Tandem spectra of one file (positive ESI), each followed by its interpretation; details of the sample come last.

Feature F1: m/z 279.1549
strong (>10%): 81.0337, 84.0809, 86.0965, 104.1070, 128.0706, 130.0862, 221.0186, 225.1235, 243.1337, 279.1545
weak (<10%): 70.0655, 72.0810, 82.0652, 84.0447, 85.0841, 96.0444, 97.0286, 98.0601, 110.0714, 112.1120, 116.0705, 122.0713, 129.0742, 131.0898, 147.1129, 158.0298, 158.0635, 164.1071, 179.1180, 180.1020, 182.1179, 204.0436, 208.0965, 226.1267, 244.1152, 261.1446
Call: C11H23N2O6+; most likely C11H22N2O6 as [M+H]+. No structure assigned. Likely class: Carboxylic acids and derivatives. tR 0.2 min.
Fragment ions: 81.0337 C5H5O+ | 82.0652 C5H8N+ | 84.0809 C5H10N+ | 86.0965 C5H12N+ | 96.0444 C5H6NO+ | 98.0601 C5H8NO+ | 104.1070 C5H14NO+ | 128.0706 C6H10NO2+ | 130.0862 C6H12NO2+ | 147.1129 C6H15N2O2+ | 164.1071 C10H14NO+ | 180.1020 C10H14NO2+ | 225.1235 C11H17N2O3+ | 243.1337 C11H19N2O4+ | 261.1446 C11H21N2O5+ | 279.1545 C11H23N2O6+ (precursor)
Chance of each structure for C11H22N2O6 [M+H]+: NC(CCCCNCC(=O)C(O)C(O)CO)C(=O)O: 0.40 | NC(CCCCNCC1(O)OCC(O)C1O)C(=O)O: 0.23 | something else: 0.37

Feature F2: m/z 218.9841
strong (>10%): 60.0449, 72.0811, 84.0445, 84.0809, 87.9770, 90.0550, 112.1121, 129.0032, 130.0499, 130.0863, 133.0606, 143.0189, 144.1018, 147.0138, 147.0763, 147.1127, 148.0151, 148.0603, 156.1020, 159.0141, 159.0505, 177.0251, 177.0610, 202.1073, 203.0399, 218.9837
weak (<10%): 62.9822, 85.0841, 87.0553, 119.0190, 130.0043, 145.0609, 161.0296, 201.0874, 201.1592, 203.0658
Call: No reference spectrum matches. No formula scored well. tR 0.2 min.

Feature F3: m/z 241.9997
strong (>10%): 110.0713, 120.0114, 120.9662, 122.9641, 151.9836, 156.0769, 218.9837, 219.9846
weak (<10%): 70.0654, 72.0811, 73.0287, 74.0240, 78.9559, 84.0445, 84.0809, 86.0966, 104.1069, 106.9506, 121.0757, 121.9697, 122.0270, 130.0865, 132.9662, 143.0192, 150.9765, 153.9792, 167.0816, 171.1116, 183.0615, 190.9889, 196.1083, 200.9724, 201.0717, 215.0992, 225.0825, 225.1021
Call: Likely inorganic or metal-containing ion. A better scan would help confirm this. tR 0.2 min.

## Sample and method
Organism or sample type: Mus musculus
Instrument: Q Exactive
Method: C18 UHPLC, Q Exactive, positive mode
Material: feces
Strain: C57BL/6N
Project: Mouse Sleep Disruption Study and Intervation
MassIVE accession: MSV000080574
